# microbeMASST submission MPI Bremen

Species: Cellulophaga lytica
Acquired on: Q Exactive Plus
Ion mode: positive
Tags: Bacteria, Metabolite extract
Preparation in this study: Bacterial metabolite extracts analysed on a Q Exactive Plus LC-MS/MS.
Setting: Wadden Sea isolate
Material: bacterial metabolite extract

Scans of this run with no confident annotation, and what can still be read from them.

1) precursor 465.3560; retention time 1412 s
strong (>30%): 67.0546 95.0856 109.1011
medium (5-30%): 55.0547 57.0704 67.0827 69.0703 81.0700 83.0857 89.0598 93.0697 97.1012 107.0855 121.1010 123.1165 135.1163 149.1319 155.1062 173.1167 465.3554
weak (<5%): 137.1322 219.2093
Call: Formula candidates: C28H49O5+ (score 0.69, explains 90%). Under C28H49O5+: fragment formulas: 173.1167 C9H17O3+, 155.1062 C9H15O2+, 149.1319 C11H17+, 137.1322 C10H17+, 135.1163 C10H15+, 123.1165 C9H15+, 121.1010 C9H13+, 109.1011 C8H13+, 107.0855 C8H11+, 97.1012 C7H13+, 95.0856 C7H11+, 93.0697 C7H9+, 83.0857 C6H11+, 81.0700 C6H9+, 69.0703 C5H9+, 67.0546 C5H7+, 57.0704 C4H9+, 55.0547 C4H7+. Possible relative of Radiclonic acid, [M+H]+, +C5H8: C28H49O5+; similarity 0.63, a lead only.

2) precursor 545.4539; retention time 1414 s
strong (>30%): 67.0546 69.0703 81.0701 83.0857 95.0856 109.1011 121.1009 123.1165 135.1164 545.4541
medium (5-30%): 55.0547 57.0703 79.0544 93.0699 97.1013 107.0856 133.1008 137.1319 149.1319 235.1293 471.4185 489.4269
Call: Best ion formula, uncertain: C35H61O4+. Estimated probability 0.70.
Peak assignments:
  55.0547 = C4H7+
  57.0703 = C4H9+
  67.0546 = C5H7+
  69.0703 = C5H9+
  79.0544 = C6H7+
  81.0701 = C6H9+
  83.0857 = C6H11+
  93.0699 = C7H9+
  95.0856 = C7H11+
  97.1013 = C7H13+
  107.0856 = C8H11+
  109.1011 = C8H13+
  121.1009 = C9H13+
  123.1165 = C9H15+
  133.1008 = C10H13+
  135.1164 = C10H15+
  137.1319 = C10H17+
  149.1319 = C11H17+
  471.4185 = C32H55O2+ loss of C3H6O2
  545.4541 = C35H61O4+ precursor

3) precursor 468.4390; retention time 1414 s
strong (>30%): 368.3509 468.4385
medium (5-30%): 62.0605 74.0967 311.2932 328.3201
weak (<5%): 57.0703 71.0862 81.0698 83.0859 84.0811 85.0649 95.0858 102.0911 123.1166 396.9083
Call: Likely CCCCCCCCCCCCCCCCCC(=O)OCCN1C(C)(C)CC(O)CC1(C)C or a close isomer (C29H57NO3, [M+H]+). Estimated probability 0.71.
Peak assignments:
  62.0605 = C2H8NO+
  74.0967 = C4H12N+
  95.0858 = C7H11+
  123.1166 = C9H15+
  311.2932 = C20H39O2+
  328.3201 = C20H42NO2+
  368.3509 = C23H46NO2+
  468.4385 = C29H58NO3+ precursor
Chance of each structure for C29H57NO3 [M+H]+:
  CCCCCCCCCCCCCCCCCC(=O)OCCN1C(C)(C)CC(O)CC1(C)C 0.71
  not listed 0.29

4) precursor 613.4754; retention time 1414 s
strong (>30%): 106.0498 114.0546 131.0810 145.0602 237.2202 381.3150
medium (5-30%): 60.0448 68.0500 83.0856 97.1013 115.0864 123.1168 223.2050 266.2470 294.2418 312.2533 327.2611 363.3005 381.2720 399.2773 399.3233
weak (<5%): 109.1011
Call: Tentatively CCCCCCCCCCCCCCCCCCC(=O)OC(CCC)CCCCCC(=O)NCC(=O)NC(CO)C(=O)O or a related isomer (C34H64N2O7, [M+H]+). Estimated probability 0.53.
Peak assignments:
  60.0448 = C2H6NO+
  68.0500 = C4H6N+
  83.0856 = C6H11+
  97.1013 = C7H13+
  106.0498 = C3H8NO3+
  109.1011 = C8H13+
  114.0546 = C5H8NO2+
  115.0864 = C5H11N2O+
  123.1168 = C9H15+
  131.0810 = C5H11N2O2+
  145.0602 = C5H9N2O3+
  223.2050 = C15H27O+
  237.2202 = C16H29O+
  266.2470 = C17H32NO+
  294.2418 = C18H32NO2+
  312.2533 = C18H34NO3+
  363.3005 = C22H39N2O2+

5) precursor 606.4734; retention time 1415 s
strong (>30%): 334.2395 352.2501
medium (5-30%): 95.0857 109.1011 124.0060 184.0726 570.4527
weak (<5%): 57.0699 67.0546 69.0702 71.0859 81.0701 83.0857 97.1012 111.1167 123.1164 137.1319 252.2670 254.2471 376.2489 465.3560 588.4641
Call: Likely formula C33H67NO6S ([M+H]+, ion C33H68NO6S+). Estimated probability 0.86.
Peak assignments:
  95.0857 = C7H11+
  109.1011 = C8H13+
  124.0060 = C2H6NO3S+
  184.0726 = C9H12O4+•
  334.2395 = C17H36NO3S+
  352.2501 = C17H38NO4S+
  570.4527 = C33H64NO4S+ loss of 2 H2O
  588.4641 = C33H66NO5S+ loss of H2O
Chance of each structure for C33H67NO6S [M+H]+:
  CC(C)CCCCCCCCCCCC(O)C(=O)NC(CS(=O)(=O)O)C(O)CCCCCCCCCCCC(C)C (in silico) 0.07
  CCCCCCCCCCCCCCC(O)C(=O)NC(CS(=O)(=O)O)C(O)CCCCCCCCCCCCCC 0.04
  not listed 0.89

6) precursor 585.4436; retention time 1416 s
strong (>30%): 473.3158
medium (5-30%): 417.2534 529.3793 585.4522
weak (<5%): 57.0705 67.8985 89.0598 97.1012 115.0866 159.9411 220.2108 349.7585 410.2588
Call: Best ion formula, uncertain: C32H61N2O7+. A better scan would help confirm this. Much of the strong signal is not assigned to this ion.

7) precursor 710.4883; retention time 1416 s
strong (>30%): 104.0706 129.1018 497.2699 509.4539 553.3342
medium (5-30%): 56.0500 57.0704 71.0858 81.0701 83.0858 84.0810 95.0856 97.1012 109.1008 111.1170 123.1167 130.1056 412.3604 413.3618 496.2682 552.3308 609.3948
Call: Small ions: 129.1018 C6H13N2O+, 123.1167 C9H15+, 111.1170 C8H15+, 109.1008 C8H13+, 104.0706 C4H10NO2+, 97.1012 C7H13+, 95.0856 C7H11+, 84.0810 C5H10N+, 83.0858 C6H11+, 81.0701 C6H9+, 71.0858 C5H11+.

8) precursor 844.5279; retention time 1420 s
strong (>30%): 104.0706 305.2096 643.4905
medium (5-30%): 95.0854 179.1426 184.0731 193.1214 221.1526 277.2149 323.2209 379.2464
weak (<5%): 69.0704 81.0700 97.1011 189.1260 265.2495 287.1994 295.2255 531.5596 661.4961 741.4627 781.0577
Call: Small ions: 104.0706 C4H10NO2+, 95.0854 C7H11+.

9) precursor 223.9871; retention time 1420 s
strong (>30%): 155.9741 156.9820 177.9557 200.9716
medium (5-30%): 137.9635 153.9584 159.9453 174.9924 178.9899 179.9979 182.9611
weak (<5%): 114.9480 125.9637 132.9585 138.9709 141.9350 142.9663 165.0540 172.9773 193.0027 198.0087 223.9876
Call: Likely inorganic or metal-containing ion. Estimated probability 0.80.

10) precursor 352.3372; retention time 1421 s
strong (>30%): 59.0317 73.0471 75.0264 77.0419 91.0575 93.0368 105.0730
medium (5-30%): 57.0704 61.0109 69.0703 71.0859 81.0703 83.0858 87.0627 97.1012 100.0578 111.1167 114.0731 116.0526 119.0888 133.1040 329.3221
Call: Small ions: 111.1167 C8H15+, 97.1012 C7H13+, 83.0858 C6H11+, 81.0703 C6H9+, 71.0859 C5H11+, 69.0703 C5H9+, 57.0704 C4H9+.

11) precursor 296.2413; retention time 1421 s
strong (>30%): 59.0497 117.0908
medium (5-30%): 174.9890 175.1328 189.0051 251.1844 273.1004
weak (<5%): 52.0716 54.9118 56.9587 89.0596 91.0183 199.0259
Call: Best ion formula, uncertain: C14H34NO5+. Estimated probability 0.71.
Peak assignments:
  59.0497 = C3H7O+
  89.0596 = C4H9O2+
  117.0908 = C6H13O2+
  251.1844 = C12H27O5+ loss of C2H7N
Chance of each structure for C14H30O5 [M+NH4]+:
  CCOCC(C)OCC(C)OCC(C)OCC(C)O 0.27
  2-[2-[2-(2-ethoxypropoxy)propoxy]propoxy]propan-1-ol, CCOC(C)COC(C)COC(C)COC(C)CO 0.08
  CCOCCCOCCCOCCCOCCCO (in silico) 0.03
  not listed 0.62

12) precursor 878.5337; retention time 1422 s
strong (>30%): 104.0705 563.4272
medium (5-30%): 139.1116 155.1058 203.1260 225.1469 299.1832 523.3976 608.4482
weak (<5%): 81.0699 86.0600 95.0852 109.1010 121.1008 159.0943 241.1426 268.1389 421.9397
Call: Small ions: 139.1116 C9H15O+, 104.0705 C4H10NO2+.

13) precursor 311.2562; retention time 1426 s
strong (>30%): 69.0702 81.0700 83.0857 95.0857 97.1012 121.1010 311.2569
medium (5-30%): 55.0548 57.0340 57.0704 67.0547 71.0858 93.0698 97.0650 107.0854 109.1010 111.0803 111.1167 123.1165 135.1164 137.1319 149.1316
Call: A weak lead: MG 16:1, C19H36O4, [M+H-H2O]+. Estimated probability 0.53.
Peak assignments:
  55.0548 = C4H7+
  57.0340 = C3H5O+
  57.0704 = C4H9+
  67.0547 = C5H7+
  69.0702 = C5H9+
  71.0858 = C5H11+
  81.0700 = C6H9+
  83.0857 = C6H11+
  93.0698 = C7H9+
  95.0857 = C7H11+
  97.0650 = C6H9O+
  97.1012 = C7H13+
  107.0854 = C8H11+
  109.1010 = C8H13+
  111.0803 = C7H11O+
  111.1167 = C8H15+
  121.1010 = C9H13+
  123.1165 = C9H15+
  135.1164 = C10H15+
  137.1319 = C10H17+
  149.1316 = C11H17+
  311.2569 = C19H35O3+ precursor

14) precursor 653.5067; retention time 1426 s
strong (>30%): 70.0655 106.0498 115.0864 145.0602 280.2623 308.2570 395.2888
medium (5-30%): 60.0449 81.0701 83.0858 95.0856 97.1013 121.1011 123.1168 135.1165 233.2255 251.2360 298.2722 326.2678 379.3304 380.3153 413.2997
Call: Tentatively CCCCCC=CCCCCCCCC(=O)OC(CCCCCCCC)CCCCCCCC(=O)NCC(=O)NC(CO)C(=O)O or a related isomer (C37H68N2O7, [M+H]+). Estimated probability 0.52.
Peak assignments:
  60.0449 = C2H6NO+
  70.0655 = C4H8N+
  81.0701 = C6H9+
  83.0858 = C6H11+
  95.0856 = C7H11+
  97.1013 = C7H13+
  106.0498 = C3H8NO3+
  115.0864 = C5H11N2O+
  121.1011 = C9H13+
  123.1168 = C9H15+
  135.1165 = C10H15+
  145.0602 = C5H9N2O3+
  233.2255 = C17H29+
  251.2360 = C17H31O+
  280.2623 = C18H34NO+
  308.2570 = C19H34NO2+
  326.2678 = C19H36NO3+
  379.3304 = C23H43N2O2+
  380.3153 = C23H42NO3+
  395.2888 = C22H39N2O4+
  413.2997 = C22H41N2O5+
Chance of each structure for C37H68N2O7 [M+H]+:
  CC(C)CCCCCCCC=CCCC(=O)OC(CCCCCCCCCCCC(C)C)CC(=O)NCC(=O)NC(CO)C(=O)O 0.30
  CCCCCC=CCCCCCCCC(=O)OC(CCCCCCCC)CCCCCCCC(=O)NCC(=O)NC(CO)C(=O)O 0.08
  not listed 0.62

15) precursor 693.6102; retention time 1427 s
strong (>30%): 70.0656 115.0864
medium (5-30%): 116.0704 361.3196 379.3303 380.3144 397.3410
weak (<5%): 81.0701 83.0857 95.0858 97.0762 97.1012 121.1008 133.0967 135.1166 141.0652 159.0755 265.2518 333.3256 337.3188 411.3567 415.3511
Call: Likely formula C42H80N2O5 ([M+H]+, ion C42H81N2O5+). Class: Carboxylic acids and derivatives. Estimated probability 0.98.
Peak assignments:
  70.0656 = C4H8N+
  115.0864 = C5H11N2O+
  116.0704 = C5H10NO2+
  133.0967 = C5H13N2O2+
  361.3196 = C23H41N2O+
  379.3303 = C23H43N2O2+
  380.3144 = C23H42NO3+
  397.3410 = C23H45N2O3+
Chance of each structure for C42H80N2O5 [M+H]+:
  CCCCCCCCCCCCCCCC(CC(=O)NC(CCCN)C(=O)O)OC(=O)CCCCCCCCCC1CC1CCCCCC 0.24
  CCCCCCCCCC=CCCCCCCCC(=O)OC(CCCCCCCCC)CCCCCCCC(=O)NC(CCCN)C(=O)O 0.03
  CCCCCCCCC=CCCCCCCCCC(=O)OC(CCCCCCCCCCCCCCC)CC(=O)NC(CCCN)C(=O)O (in silico) 0.03
  not listed 0.70

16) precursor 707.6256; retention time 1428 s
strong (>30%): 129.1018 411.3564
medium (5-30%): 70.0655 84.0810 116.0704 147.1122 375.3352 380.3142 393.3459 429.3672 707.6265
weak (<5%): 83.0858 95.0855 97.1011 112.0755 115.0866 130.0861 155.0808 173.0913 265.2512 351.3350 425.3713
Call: Best ion formula, uncertain: C43H83N2O5+. Estimated probability 0.78.
Peak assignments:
  70.0655 = C4H8N+
  84.0810 = C5H10N+
  116.0704 = C5H10NO2+
  129.1018 = C6H13N2O+
  147.1122 = C6H15N2O2+
  155.0808 = C7H11N2O2+
  173.0913 = C7H13N2O3+
  375.3352 = C24H43N2O+
  380.3142 = C23H42NO3+
  393.3459 = C24H45N2O2+
  411.3564 = C24H47N2O3+
  429.3672 = C24H49N2O4+
  707.6265 = C43H83N2O5+ precursor

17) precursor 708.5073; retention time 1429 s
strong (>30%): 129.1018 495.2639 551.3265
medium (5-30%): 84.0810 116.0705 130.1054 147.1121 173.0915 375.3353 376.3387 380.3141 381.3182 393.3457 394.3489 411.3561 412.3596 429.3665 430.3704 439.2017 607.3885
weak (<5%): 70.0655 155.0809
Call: Small ions: 173.0915 C7H13N2O3+, 147.1121 C6H15N2O2+, 129.1018 C6H13N2O+, 116.0705 C5H10NO2+, 84.0810 C5H10N+. Possible markers: 84.0810 (lysine or pipecolate immonium).

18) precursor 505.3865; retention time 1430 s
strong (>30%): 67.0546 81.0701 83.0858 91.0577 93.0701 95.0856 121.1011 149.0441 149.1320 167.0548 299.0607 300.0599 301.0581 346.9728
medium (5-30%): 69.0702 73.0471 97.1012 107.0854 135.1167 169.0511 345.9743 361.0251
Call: Best ion formula, uncertain: C31H53O5+.

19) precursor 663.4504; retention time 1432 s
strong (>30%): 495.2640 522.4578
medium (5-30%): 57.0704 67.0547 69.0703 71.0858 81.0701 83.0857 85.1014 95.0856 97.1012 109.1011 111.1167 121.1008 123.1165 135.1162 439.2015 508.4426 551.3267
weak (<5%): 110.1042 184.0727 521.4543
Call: Likely Tris(2,4-di-tert-butylphenyl)phosphate, CC(C)(C)c1ccc(OP(=O)(Oc2ccc(C(C)(C)C)cc2C(C)(C)C)Oc2ccc(C(C)(C)C)cc2C(C)(C)C)c(C(C)(C)C)c1 or a close isomer (C42H63O4P, [M+H]+). Estimated probability 0.72.
Peak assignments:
  57.0704 = C4H9+
  67.0547 = C5H7+
  69.0703 = C5H9+
  71.0858 = C5H11+
  81.0701 = C6H9+
  83.0857 = C6H11+
  85.1014 = C6H13+
  95.0856 = C7H11+
  97.1012 = C7H13+
  109.1011 = C8H13+
  111.1167 = C8H15+
  121.1008 = C9H13+
  123.1165 = C9H15+
  135.1162 = C10H15+
  439.2015 = C26H32O4P+
  495.2640 = C30H40O4P+
  551.3267 = C34H48O4P+
Chance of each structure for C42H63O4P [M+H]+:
  Tris(2,4-di-tert-butylphenyl)phosphate, CC(C)(C)c1ccc(OP(=O)(Oc2ccc(C(C)(C)C)cc2C(C)(C)C)Oc2ccc(C(C)(C)C)cc2C(C)(C)C)c(C(C)(C)C)c1 0.47
  tris(3,5-ditert-butylphenyl) phosphate, CC(C)(C)c1cc(OP(=O)(Oc2cc(C(C)(C)C)cc(C(C)(C)C)c2)Oc2cc(C(C)(C)C)cc(C(C)(C)C)c2)cc(C(C)(C)C)c1 0.03
  not listed 0.50

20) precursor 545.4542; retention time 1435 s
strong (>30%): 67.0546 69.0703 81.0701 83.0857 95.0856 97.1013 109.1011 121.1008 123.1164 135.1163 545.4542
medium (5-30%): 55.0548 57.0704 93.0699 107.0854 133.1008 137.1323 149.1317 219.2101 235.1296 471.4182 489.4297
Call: Best ion formula, uncertain: C35H61O4+. Estimated probability 0.70.
Peak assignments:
  55.0548 = C4H7+
  57.0704 = C4H9+
  67.0546 = C5H7+
  69.0703 = C5H9+
  81.0701 = C6H9+
  83.0857 = C6H11+
  93.0699 = C7H9+
  95.0856 = C7H11+
  97.1013 = C7H13+
  107.0854 = C8H11+
  109.1011 = C8H13+
  121.1008 = C9H13+
  123.1164 = C9H15+
  133.1008 = C10H13+
  135.1163 = C10H15+
  137.1323 = C10H17+
  149.1317 = C11H17+
  219.2101 = C16H27+
  471.4182 = C32H55O2+ loss of C3H6O2
  489.4297 = C32H57O3+ loss of C3H4O
  545.4542 = C35H61O4+ precursor

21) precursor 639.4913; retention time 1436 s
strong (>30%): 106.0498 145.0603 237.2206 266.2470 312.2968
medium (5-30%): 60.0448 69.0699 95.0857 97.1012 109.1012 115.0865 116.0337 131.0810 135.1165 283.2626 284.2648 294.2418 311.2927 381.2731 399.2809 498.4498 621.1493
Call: Likely formula C36H66N2O7 ([M+H]+, ion C36H67N2O7+). Estimated probability 0.96.
Peak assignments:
  60.0448 = C2H6NO+
  69.0699 = C5H9+
  95.0857 = C7H11+
  97.1012 = C7H13+
  106.0498 = C3H8NO3+
  109.1012 = C8H13+
  115.0865 = C5H11N2O+
  116.0337 = C4H6NO3+
  131.0810 = C5H11N2O2+
  135.1165 = C10H15+
  145.0603 = C5H9N2O3+
  237.2206 = C16H29O+
  266.2470 = C17H32NO+
  283.2626 = C18H35O2+
  294.2418 = C18H32NO2+
  381.2731 = C21H37N2O4+
  498.4498 = C30H60NO4+
Chance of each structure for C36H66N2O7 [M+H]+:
  CC(C)CCCCCCCC=CCCC(=O)OC(CCCCCCCCCCC(C)C)CC(=O)NCC(=O)NC(CO)C(=O)O 0.30
  CCCCCC=CCCCCCCCC(=O)OC(CCCCCCCC)CCCCCCC(=O)NCC(=O)NC(CO)C(=O)O 0.11
  not listed 0.59

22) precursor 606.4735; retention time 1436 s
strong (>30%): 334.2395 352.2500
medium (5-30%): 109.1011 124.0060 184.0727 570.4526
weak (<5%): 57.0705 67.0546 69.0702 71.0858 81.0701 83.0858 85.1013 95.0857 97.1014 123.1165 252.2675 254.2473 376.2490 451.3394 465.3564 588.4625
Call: Likely formula C33H67NO6S ([M+H]+, ion C33H68NO6S+). Class: Fatty Acyls. Estimated probability 0.86.
Peak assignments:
  81.0701 = C6H9+
  95.0857 = C7H11+
  109.1011 = C8H13+
  124.0060 = C2H6NO3S+
  184.0727 = C9H12O4+•
  334.2395 = C17H36NO3S+
  352.2500 = C17H38NO4S+
  570.4526 = C33H64NO4S+ loss of 2 H2O
Chance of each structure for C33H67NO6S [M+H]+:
  CC(C)CCCCCCCCCCCC(O)C(=O)NC(CS(=O)(=O)O)C(O)CCCCCCCCCCCC(C)C (in silico) 0.07
  CCCCCCCCCCCCCCC(O)C(=O)NC(CS(=O)(=O)O)C(O)CCCCCCCCCCCCCC 0.04
  not listed 0.89
